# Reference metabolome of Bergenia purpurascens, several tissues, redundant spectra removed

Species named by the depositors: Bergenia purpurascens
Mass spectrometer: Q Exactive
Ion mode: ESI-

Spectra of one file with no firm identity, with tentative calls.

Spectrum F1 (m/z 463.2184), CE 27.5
strong (>30%): 209.1183 [C12H17O3-]
medium (5-30%): 299.9909 253.0928 [C9H17O8-] 227.1289 [C12H19O4-] 59.0138 [C2H3O2-]
weak (<5%): 300.9984 210.1215 165.1285 163.1129 101.0244 89.0245 83.0502 [C5H7O-] 71.0138
Assignment: Ion C21H35O11-, likely [M-H]- of C21H36O11; structure open.

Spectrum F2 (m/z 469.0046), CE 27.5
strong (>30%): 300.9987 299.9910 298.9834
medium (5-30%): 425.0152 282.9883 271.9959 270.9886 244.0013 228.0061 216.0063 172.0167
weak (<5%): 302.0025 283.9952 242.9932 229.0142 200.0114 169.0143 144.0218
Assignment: [M-H]- of C21H10O13; a weak lead is Valoneic acid dilactone, O=C(O)c1cc(O)c(O)c(O)c1Oc1cc2c(=O)oc3c(O)c(O)cc4c(=O)oc(c1O)c2c34 or something close to it.
Structure candidates for C21H10O13 [M-H]-, most likely first: Valoneic acid dilactone, O=C(O)c1cc(O)c(O)c(O)c1Oc1cc2c(=O)oc3c(O)c(O)cc4c(=O)oc(c1O)c2c34, p=0.26 | O=C(O)c1cc(Oc2cc3c(=O)oc4c(O)c(O)cc5c(=O)oc(c2O)c3c45)c(O)c(O)c1O, p=0.05 | Sanguisorbic acid dilactone, O=C(O)c1cc(O)c(O)c(Oc2c(O)c(=O)c3oc(O)c4cc(O)c(=O)c5oc(O)c2c3c45)c1, p=0.04 | not listed, p=0.65

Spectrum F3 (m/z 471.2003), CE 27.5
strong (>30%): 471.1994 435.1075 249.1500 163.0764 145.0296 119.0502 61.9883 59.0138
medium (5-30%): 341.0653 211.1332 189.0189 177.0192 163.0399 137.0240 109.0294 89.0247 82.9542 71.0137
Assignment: Small ions: 109.0294 C6H5O2-, 89.0247 C3H5O3-, 71.0137 C3H3O2-, 59.0138 C2H3O2-.

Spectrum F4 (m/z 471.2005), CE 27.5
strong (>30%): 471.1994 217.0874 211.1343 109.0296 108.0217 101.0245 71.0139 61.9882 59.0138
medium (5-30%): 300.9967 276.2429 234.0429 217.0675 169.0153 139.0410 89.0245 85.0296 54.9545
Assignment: Small ions: 109.0296 C6H5O2-, 101.0245 C4H5O3-, 89.0245 C3H5O3-, 85.0296 C4H5O2-, 71.0139 C3H3O2-, 59.0138 C2H3O2-.

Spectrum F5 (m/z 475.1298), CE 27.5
strong (>30%): 133.0143 [C4H5O5-] 115.0037 [C4H3O4-]
medium (5-30%): 191.0562 [C7H11O6-] 71.0138 [C3H3O2-]
weak (<5%): 134.0177 89.0244 85.0295 72.9930
Assignment: Ion formula probably C16H27O16-.

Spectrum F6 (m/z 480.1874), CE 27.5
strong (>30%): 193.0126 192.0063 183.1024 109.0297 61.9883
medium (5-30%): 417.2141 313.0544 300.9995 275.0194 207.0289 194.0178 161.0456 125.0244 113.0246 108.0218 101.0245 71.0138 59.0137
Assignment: Small ions: 161.0456 C6H9O5-, 125.0244 C6H5O3-, 113.0246 C5H5O3-, 109.0297 C6H5O2-, 101.0245 C4H5O3-, 71.0138 C3H3O2-, 59.0137 C2H3O2-.

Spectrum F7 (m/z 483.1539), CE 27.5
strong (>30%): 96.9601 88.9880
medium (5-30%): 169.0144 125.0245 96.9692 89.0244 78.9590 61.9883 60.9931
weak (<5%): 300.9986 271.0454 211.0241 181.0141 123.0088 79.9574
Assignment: Small ions: 125.0245 C6H5O3-, 89.0244 C3H5O3-.

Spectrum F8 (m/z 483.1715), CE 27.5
strong (>30%): 96.9601 89.0244 [C3H5O3-] 88.9880 [C2HO4-]
medium (5-30%): 169.0143 [C7H5O5-] 125.0244 [C6H5O3-] 96.9693 61.9883 60.9930 [CHO3-]
weak (<5%): 331.0674 300.9987 275.0199 271.0450 211.0249 [C9H7O6-] 168.0067 123.0089 107.0139 78.9589 59.0137
Assignment: Ion formula probably C19H31O14-.

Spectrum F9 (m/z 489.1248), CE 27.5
strong (>30%): 489.1250 [C20H25O14- precursor] 327.0722 [C14H15O9-] 207.0297 [C10H7O5-] 193.0140 [C9H5O5-] 192.0064
medium (5-30%): 474.1016 [C19H22O14-•] 369.0821 [C16H17O10-] 354.0604 311.0411 [C13H11O9-] 249.0405 [C12H9O6-] 234.0166 233.0089 205.0141 190.9984 190.0270 [C10H6O4-•] 189.0192 178.0267 177.0194 [C9H5O4-]
Assignment: [M-H]- of C20H26O14; a weak lead is COc1c(O)cc2c(c1O)C1OC(COC3OC(CO)C(O)C(O)C3O)C(O)C(O)C1OC2=O or something close to it.
Structure candidates for C20H26O14 [M-H]-, most likely first: COc1c(O)cc2c(c1O)C1OC(COC3OC(CO)C(O)C(O)C3O)C(O)C(O)C1OC2=O, p=0.07 | COc1c(OC2OC(OC)C(O)C(O)C2O)cc2c(c1O)C1OC(CO)C(O)C(O)C1OC2=O, p=0.04 | not listed, p=0.89

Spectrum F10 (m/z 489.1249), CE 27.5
strong (>30%): 489.1241 [C20H25O14- precursor] 207.0297 [C10H7O5-] 192.0064 161.0819 [C7H13O4-]
medium (5-30%): 249.0404 [C12H9O6-] 237.0403 [C11H9O6-] 234.0168 [C11H6O6-•] 222.0168 [C10H6O6-•] 206.0227 194.0219 [C9H6O5-•] 193.0141 [C9H5O5-] 191.0557 [C7H11O6-] 190.0271 164.0118 117.0558 [C5H9O3-] 99.0452 [C5H7O2-] 69.0825
weak (<5%): 71.0501 [C4H7O-]
Assignment: [M-H]- of C20H26O14; a weak lead is COc1c(O)cc2c(c1O)C1OC(COC3OC(CO)C(O)C(O)C3O)C(O)C(O)C1OC2=O or something close to it.
Structure candidates for C20H26O14 [M-H]-, most likely first: COc1c(O)cc2c(c1O)C1OC(COC3OC(CO)C(O)C(O)C3O)C(O)C(O)C1OC2=O, p=0.06 | COc1c(OC2OC(OC)C(O)C(O)C2O)cc2c(c1O)C1OC(CO)C(O)C(O)C1OC2=O, p=0.04 | not listed, p=0.90

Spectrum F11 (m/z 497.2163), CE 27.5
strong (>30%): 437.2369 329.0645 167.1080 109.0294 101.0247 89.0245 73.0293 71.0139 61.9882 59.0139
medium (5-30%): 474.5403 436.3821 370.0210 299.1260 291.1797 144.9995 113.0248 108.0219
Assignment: Small ions: 167.1080 C10H15O2-, 113.0248 C5H5O3-, 109.0294 C6H5O2-, 101.0247 C4H5O3-, 89.0245 C3H5O3-, 73.0293 C3H5O2-, 71.0139 C3H3O2-, 59.0139 C2H3O2-.

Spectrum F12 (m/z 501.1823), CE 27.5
strong (>30%): 191.0560 [C7H11O6-]
medium (5-30%): 85.0294 [C4H5O2-]
weak (<5%): 93.0344 59.0138
Assignment: Ion formula probably C19H33O15-.

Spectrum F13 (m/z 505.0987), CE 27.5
strong (>30%): 343.0669 [C14H15O10-] 191.0561 [C7H11O6-] 169.0143 [C7H5O5-] 125.0245 [C6H5O3-]
medium (5-30%): 505.1041 [C23H21O13- precursor] 353.0875 [C16H17O9-] 173.0455 [C7H9O5-] 93.0345 [C6H5O-] 75.0087 [C2H3O3-] 59.0138 [C2H3O2-]
weak (<5%): 325.0574 155.0350 137.0244 116.9285 111.0453 107.0139 85.0295 [C4H5O2-] 71.0138
Assignment: [M-H]- of C23H22O13; a weak lead is 4-Galloylchlorogenic acid, O=C(C=Cc1ccc(O)c(O)c1)OC1CC(O)(C(=O)O)CC(O)C1OC(=O)c1cc(O)c(O)c(O)c1 or something close to it.
Structure candidates for C23H22O13 [M-H]-, most likely first: 4-Galloylchlorogenic acid, O=C(C=Cc1ccc(O)c(O)c1)OC1CC(O)(C(=O)O)CC(O)C1OC(=O)c1cc(O)c(O)c(O)c1, p=0.39 | O=C(C=Cc1ccc(O)c(O)c1)OC1CCC(O)(C(=O)O)C(O)C1OC(=O)c1cc(O)c(O)c(O)c1, p=0.06 | not listed, p=0.55

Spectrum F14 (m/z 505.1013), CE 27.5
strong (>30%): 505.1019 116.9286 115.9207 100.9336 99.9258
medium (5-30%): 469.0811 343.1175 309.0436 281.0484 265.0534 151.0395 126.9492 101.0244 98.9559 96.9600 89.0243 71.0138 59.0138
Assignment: Precursor loses 2 H2O to 469.0811. Small ions: 101.0244 C4H5O3-, 89.0243 C3H5O3-, 71.0138 C3H3O2-, 59.0138 C2H3O2-.

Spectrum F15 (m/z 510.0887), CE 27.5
strong (>30%): 447.0930 301.0349 [C15H9O7-] 300.0273 [C15H8O7-•] 271.0246
medium (5-30%): 448.0963 255.0297 243.0295 [C13H7O5-] 178.9984 151.0037 61.9883
weak (<5%): 272.0291 245.0447 163.0034 121.0294 109.0295 107.0138
Assignment: Ion formula probably C21H20NO14-.

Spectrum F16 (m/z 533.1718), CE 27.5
strong (>30%): 191.0560 [C7H11O6-]
medium (5-30%): 85.0294 [C4H5O2-]
weak (<5%): 127.0400 93.0346
Assignment: Ion formula probably C19H33O17-.

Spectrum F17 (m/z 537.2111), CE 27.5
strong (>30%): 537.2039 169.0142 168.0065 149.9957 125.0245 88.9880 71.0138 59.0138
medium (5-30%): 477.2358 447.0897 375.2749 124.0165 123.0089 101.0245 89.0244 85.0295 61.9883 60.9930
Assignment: Small ions: 125.0245 C6H5O3-, 101.0245 C4H5O3-, 89.0244 C3H5O3-, 85.0295 C4H5O2-, 71.0138 C3H3O2-, 59.0138 C2H3O2-.

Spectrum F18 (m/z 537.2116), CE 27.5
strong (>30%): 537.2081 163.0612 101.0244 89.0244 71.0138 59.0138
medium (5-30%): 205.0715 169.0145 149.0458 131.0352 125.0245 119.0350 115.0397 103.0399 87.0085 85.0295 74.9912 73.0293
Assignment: Small ions: 163.0612 C6H11O5-, 149.0458 C5H9O5-, 131.0352 C5H7O4-, 125.0245 C6H5O3-, 119.0350 C4H7O4-, 115.0397 C5H7O3-, 103.0399 C4H7O3-, 101.0244 C4H5O3-, 89.0244 C3H5O3-, 87.0085 C3H3O3-, 85.0295 C4H5O2-, 73.0293 C3H5O2-, 71.0138 C3H3O2-, 59.0138 C2H3O2-. Tentative formulas, best first: C30H33O9- (score 0.35, explains 93%).

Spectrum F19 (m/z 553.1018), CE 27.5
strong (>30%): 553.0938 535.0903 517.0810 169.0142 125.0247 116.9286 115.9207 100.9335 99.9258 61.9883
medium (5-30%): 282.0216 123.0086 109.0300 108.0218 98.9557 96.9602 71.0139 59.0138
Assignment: Precursor loses H2O to 535.0903, 2 H2O to 517.0810. Small ions: 125.0247 C6H5O3-, 109.0300 C6H5O2-, 71.0139 C3H3O2-, 59.0138 C2H3O2-.

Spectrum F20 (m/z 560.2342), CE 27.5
strong (>30%): 149.0455 [C5H9O5-] 131.0350 [C5H7O4-] 101.0245 [C4H5O3-] 89.0244 [C3H5O3-] 71.0138 [C3H3O2-] 59.0138 [C2H3O2-]
medium (5-30%): 517.2294 [C24H37O12- (loss of HNCO)] 480.0863 479.0825 205.1230 [C13H17O2-] 193.0143 [C9H5O5-] 191.0559 [C7H11O6-] 163.1127 [C11H15O-] 125.0245 [C6H5O3-] 119.0351 [C4H7O4-] 113.0247 [C5H5O3-] 85.0296 [C4H5O2-] 73.0294 [C3H5O2-]
Assignment: Ion formula probably C25H38NO13-.

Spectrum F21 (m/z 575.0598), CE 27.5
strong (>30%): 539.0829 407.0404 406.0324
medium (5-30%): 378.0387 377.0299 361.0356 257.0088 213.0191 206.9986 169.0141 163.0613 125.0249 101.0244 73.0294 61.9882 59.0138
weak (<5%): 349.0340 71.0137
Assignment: Precursor loses HCl to 539.0829. Small ions: 163.0613 C6H11O5-, 125.0249 C6H5O3-, 101.0244 C4H5O3-, 73.0294 C3H5O2-, 59.0138 C2H3O2-. Tentative formulas, best first: C26H20ClO13- (score 0.17, explains 89%).

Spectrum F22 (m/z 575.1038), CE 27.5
strong (>30%): 575.1042 [C26H23O15- precursor] 465.0671 [C20H17O13-] 423.0930 [C19H19O11-] 169.0142 [C7H5O5-] 125.0245 [C6H5O3-]
medium (5-30%): 313.0565 [C13H13O9-] 168.0065 151.0037 124.0166 [C6H4O3-•] 123.0089 109.0293 [C6H5O2-] 107.0140
weak (<5%): 297.0621 211.0246 [C9H7O6-] 193.0140 139.0039 108.0217 71.0137 [C3H3O2-]
Assignment: [M-H]- of C26H24O15; a weak lead is 2,6-di-O-galloylarbutin, O=C(OCC1OC(Oc2ccc(O)cc2)C(OC(=O)c2cc(O)c(O)c(O)c2)C(O)C1O)c1cc(O)c(O)c(O)c1 or something close to it.
Structure candidates for C26H24O15 [M-H]-, most likely first: 2,6-di-O-galloylarbutin, O=C(OCC1OC(Oc2ccc(O)cc2)C(OC(=O)c2cc(O)c(O)c(O)c2)C(O)C1O)c1cc(O)c(O)c(O)c1, p=0.13 | O=C(OC1C(Oc2ccc(O)cc2)OC(CO)C(O)C1OC(=O)c1cc(O)c(O)c(O)c1)c1cc(O)c(O)c(O)c1, p=0.03 | not listed, p=0.84

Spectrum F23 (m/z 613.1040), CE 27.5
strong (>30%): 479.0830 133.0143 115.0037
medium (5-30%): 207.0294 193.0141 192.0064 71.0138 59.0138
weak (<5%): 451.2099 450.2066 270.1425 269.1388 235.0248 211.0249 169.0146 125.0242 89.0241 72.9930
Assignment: Tentative formulas, best first: C25H25O18- (score 0.89, explains 94%). Top candidate: [M-H]- of C25H26O18. If C25H25O18-: fragment formulas: 479.0830 C21H19O13-, 211.0249 C9H7O6-, 207.0294 C10H7O5-, 193.0141 C9H5O5-, 169.0146 C7H5O5-, 133.0143 C4H5O5-, 125.0242 C6H5O3-, 115.0037 C4H3O4-, 71.0138 C3H3O2-, 59.0138 C2H3O2-.

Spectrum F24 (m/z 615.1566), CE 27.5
strong (>30%): 423.0932 [C19H19O11-] 169.0142 [C7H5O5-]
medium (5-30%): 313.0563 [C13H13O9-] 191.0561 [C7H11O6-] 151.0037 125.0244 [C6H5O3-] 124.0165 123.0088 109.0296 [C6H5O2-]
weak (<5%): 424.0961 168.0067 139.0043 113.0244 108.0218 107.0141 85.0296 71.0139 59.0137
Assignment: Ion C26H31O17-, likely [M+HCOO]- of C25H30O15; structure open.

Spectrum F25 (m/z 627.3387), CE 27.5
strong (>30%): 373.2592 [C20H37O6-]
medium (5-30%): 374.2625 271.0823 [C12H15O7-] 185.1181 [C10H17O3-] 161.0456 [C6H9O5-] 109.0295 [C6H5O2-] 108.0218 [C6H4O2-•] 71.0138 [C3H3O2-]
weak (<5%): 627.3405 [C32H51O12- precursor] 355.2488 [C20H35O5-] 301.0350 300.0277 209.1180 123.0817 113.0244 101.0244 85.0295
Assignment: Ion C32H51O12-, likely [M-H]- of C32H52O12; structure open.
